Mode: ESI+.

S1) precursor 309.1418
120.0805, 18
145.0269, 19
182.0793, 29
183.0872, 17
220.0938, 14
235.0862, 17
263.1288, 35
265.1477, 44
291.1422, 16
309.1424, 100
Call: Fragments with one fitting formula: 120.0805 C8H10N+. Commonly read as 120.0805 (phenylalanine immonium), though other structures fit. Retention 11.4 min.

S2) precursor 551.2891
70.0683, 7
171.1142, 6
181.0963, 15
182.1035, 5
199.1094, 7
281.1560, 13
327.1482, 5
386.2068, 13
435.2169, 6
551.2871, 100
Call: Tentative composition C26H40N5O8+. The selected precursor is its M+1 isotope peak. Estimated probability 0.78. Retention 11.4 min.

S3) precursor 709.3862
226.1159, 89 C5H16N5O5+
244.1265, 100 C5H18N5O6+
325.1950, 43
353.1768, 19
366.2314, 49 C21H28N5O+
372.1875, 87
451.2183, 39
484.2289, 20 C22H34N3O9+
664.3516, 33
664.3829, 21
Call: Tentative composition C32H53N8O10+. Estimated probability 0.54. Retention 11.4 min.

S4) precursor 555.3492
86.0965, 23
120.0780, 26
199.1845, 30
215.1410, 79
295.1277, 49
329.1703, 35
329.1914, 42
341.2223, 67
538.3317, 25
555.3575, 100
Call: Fragments with one fitting formula: 86.0965 C5H12N+. Commonly read as 86.0965 (leucine or isoleucine immonium), though other structures fit. Retention 11.4 min.

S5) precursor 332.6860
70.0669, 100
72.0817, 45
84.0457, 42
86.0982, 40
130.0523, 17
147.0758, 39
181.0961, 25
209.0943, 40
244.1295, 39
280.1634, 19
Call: Fragments with one fitting formula: 84.0457 C4H6NO+, 72.0817 C4H10N+. Commonly read as 84.0457 (glutamate or glutamine fragment), though other structures fit. Retention 11.4 min.

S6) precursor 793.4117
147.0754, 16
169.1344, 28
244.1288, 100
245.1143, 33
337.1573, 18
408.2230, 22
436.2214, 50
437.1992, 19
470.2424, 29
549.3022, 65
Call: Fragments with one fitting formula: 169.1344 C9H17N2O+, 147.0754 C5H11N2O3+. Retention 11.4 min.

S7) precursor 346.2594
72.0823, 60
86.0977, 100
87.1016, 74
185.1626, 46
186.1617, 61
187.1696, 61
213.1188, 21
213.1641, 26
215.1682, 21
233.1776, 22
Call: Fragments with one fitting formula: 86.0977 C5H12N+. Commonly read as 86.0977 (leucine or isoleucine immonium), though other structures fit. Retention 11.5 min.

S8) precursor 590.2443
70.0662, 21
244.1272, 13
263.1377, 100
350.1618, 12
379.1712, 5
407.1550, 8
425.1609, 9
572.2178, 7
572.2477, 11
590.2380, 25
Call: Fragments with one fitting formula: 70.0662 C4H8N+. Commonly read as 70.0662 (proline immonium), though other structures fit. Retention 11.5 min.

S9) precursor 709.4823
226.1144, 10 C5H16N5O5+
244.1294, 17
253.1478, 10
337.1416, 5
366.2318, 100
456.2155, 7
481.2195, 5
484.2328, 5
664.3793, 5
Call: Tentatively Val-Leu-Ile, CCC(C)C(NC(=O)C(CC(C)C)NC(=O)C(N)C(C)C)C(=O)O or a related isomer (C17H33N3O4, [2M+Na]+). Class: Polypeptides. Another ion of the same compound would help confirm this. Estimated probability 0.51. Retention 11.5 min.

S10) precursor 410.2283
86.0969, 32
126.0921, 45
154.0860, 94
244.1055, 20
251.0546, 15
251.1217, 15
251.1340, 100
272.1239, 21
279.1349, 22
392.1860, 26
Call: Fragments with one fitting formula: 126.0921 C7H12NO+, 86.0969 C5H12N+. Commonly read as 86.0969 (leucine or isoleucine immonium), though other structures fit. Retention 11.5 min.

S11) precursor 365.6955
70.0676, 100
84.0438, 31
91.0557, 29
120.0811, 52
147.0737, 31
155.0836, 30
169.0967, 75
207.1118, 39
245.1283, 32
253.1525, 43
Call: Fragments with one fitting formula: 120.0811 C8H10N+. Commonly read as 120.0811 (phenylalanine immonium), though other structures fit. Retention 11.5 min.

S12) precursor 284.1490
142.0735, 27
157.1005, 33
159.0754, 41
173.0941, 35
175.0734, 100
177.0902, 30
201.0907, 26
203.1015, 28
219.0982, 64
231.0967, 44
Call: Unassigned. Retention 11.5 min.

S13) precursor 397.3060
72.0828, 25
91.0559, 12
155.0871, 17
157.1019, 13 C12H13+
199.1074, 18 C9H15N2O3+
344.2546, 20
361.2875, 40 C22H37N2O2+ (2 H2O lost)
362.2740, 40
379.2959, 99 C22H39N2O3+ (H2O lost)
397.3047, 100 C22H41N2O4+ (precursor)
Call: Tentative composition C22H41N2O4+. Estimated probability 0.85. Retention 11.5 min.

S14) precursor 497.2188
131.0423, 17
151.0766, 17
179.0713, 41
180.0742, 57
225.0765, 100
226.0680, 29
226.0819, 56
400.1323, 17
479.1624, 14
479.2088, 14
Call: Ion formula C24H34NO10+; adduct and structure open. The selected precursor is its M+1 isotope peak. Retention 11.6 min.

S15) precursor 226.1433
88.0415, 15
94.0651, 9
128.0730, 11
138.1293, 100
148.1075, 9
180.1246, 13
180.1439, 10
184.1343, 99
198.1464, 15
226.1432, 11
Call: Ion C12H20NO3+, likely [M+H]+ of C12H19NO3; structure open. Some main peaks are unassigned, so the spectrum may be mixed. Retention 11.6 min.

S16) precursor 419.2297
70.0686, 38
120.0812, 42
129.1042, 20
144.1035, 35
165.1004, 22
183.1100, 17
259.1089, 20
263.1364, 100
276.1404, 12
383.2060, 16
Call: Fragments with one fitting formula: 120.0812 C8H10N+. Commonly read as 120.0812 (phenylalanine immonium), though other structures fit. Retention 11.6 min.

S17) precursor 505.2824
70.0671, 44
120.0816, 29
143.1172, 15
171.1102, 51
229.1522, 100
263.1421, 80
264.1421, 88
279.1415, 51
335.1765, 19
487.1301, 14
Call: Ion C25H38N5O6+, likely [M+H]+ of C25H37N5O6; structure open. The selected precursor is its M+1 isotope peak. Estimated probability 0.83. Retention 11.6 min.

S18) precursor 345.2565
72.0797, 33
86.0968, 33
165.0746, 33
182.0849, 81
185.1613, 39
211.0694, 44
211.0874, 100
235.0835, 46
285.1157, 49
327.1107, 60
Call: Fragments with one fitting formula: 86.0968 C5H12N+, 72.0797 C4H10N+. Commonly read as 86.0968 (leucine or isoleucine immonium), though other structures fit. Retention 11.6 min.

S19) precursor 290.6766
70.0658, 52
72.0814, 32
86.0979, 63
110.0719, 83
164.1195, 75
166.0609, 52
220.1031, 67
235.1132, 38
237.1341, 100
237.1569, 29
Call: Fragments with one fitting formula: 72.0814 C4H10N+, 70.0658 C4H8N+. Commonly read as 70.0658 (proline immonium), though other structures fit. Retention 11.6 min.

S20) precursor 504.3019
86.0973, 93 C5H12N+
171.0711, 35
189.0880, 49 C7H13N2O4+
263.1395, 100 C14H19N2O3+
284.1552, 93 C8H22N5O6+
302.1715, 74 C13H24N3O5+
345.2091, 32
373.2097, 73 C16H29N4O6+
452.6603, 43
504.3041, 45 C22H42N5O8+ (precursor)
Call: Tentative composition C22H42N5O8+. Estimated probability 0.57. Retention 11.7 min.

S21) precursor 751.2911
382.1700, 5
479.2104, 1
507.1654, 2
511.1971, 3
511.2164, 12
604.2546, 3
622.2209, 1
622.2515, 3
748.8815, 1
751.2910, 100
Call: Ranked ion formulas (unconfirmed): C38H48NaO14+ 0.10. Neutral losses: C5H7NO3 to 622.2515. Retention 11.7 min.

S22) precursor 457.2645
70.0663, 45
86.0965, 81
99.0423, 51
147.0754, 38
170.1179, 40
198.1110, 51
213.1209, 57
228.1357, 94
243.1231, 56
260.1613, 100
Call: Fragments with one fitting formula: 86.0965 C5H12N+, 70.0663 C4H8N+. Commonly read as 86.0965 (leucine or isoleucine immonium), 70.0663 (proline immonium), though other structures fit. Retention 11.7 min.

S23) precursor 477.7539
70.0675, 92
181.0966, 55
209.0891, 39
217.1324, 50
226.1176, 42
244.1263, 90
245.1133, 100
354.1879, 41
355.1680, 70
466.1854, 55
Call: Unknown. Retention 11.7 min.

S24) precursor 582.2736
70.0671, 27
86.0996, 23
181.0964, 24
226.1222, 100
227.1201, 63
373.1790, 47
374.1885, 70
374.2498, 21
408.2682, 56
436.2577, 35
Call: Ion C29H37N6O7+, likely [M+H]+ of C29H36N6O7; structure open. The selected precursor is its M+1 isotope peak. Estimated probability 0.87. Retention 11.7 min.

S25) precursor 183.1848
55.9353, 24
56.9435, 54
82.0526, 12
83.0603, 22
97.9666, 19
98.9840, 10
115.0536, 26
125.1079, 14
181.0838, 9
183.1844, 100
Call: Fragments with one fitting formula: 125.1079 C7H13N2+, 83.0603 C4H7N2+. Retention 11.7 min.

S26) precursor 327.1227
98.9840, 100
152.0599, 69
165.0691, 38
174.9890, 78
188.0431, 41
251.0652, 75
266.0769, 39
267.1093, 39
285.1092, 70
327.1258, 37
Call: Neutral losses: C6H10O5 to 165.0691. Retention 11.8 min.

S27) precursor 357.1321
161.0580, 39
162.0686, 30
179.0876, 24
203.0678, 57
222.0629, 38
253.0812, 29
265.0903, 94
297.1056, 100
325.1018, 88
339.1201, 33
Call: No annotation. Retention 11.8 min.

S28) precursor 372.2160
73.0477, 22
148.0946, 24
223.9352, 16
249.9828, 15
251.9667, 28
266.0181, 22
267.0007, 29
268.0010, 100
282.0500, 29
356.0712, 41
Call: Unknown. Retention 11.8 min.

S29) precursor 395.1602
264.0966, 6
273.1068, 4
276.1122, 6 C14H16N2O4+•
281.1286, 5 C17H17N2O2+
303.1154, 5 C19H15N2O2+ (C3H8O3 lost)
315.1159, 4
337.1117, 5
349.1578, 14
377.1473, 15 C22H21N2O4+ (H2O lost)
395.1618, 100 C22H23N2O5+ (precursor)
Call: Ion C22H23N2O5+, likely [M+H]+ of C22H22N2O5; structure open. Estimated probability 0.81. Retention 11.8 min.
Candidates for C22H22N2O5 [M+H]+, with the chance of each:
  Cc1ccc(C2=NN(C(=O)CCCC(=O)O)C(c3ccc4c(c3)OCO4)C2)cc1 (38%)
  not listed (62%)

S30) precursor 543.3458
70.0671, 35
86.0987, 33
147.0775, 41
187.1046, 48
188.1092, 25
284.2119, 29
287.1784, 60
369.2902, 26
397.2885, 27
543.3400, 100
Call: Neutral losses: C6H10O4 to 397.2885. Retention 11.8 min.

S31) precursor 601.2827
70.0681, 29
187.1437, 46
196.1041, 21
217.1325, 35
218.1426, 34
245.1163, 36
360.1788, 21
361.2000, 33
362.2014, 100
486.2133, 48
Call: Unassigned. Retention 11.8 min.

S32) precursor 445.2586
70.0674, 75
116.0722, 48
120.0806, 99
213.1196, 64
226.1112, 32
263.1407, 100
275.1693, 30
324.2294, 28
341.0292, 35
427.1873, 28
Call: Fragments with one fitting formula: 120.0806 C8H10N+. Commonly read as 120.0806 (phenylalanine immonium), though other structures fit. Retention 11.9 min.

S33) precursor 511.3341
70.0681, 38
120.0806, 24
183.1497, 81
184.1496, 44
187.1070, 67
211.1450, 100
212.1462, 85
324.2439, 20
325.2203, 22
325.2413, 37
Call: Tentative composition C25H44N5O6+. The selected precursor is its M+1 isotope peak. Estimated probability 0.72. Retention 11.9 min.

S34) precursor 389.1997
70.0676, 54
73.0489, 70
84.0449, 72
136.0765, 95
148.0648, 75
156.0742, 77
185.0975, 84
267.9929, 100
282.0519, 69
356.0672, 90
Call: Fragments with one fitting formula: 136.0765 C8H10NO+, 84.0449 C4H6NO+. Commonly read as 136.0765 (tyrosine immonium), 84.0449 (glutamate or glutamine fragment), though other structures fit. Retention 11.9 min.

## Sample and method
Source given for the study: vinegar
Mass spectrometer: Agilent 5977B,  TripleTOF5600
Sample: material: commercial vinegar
Dataset: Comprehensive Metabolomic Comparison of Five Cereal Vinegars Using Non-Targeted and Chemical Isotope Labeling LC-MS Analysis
Keywords: GC-MS, LC-MS
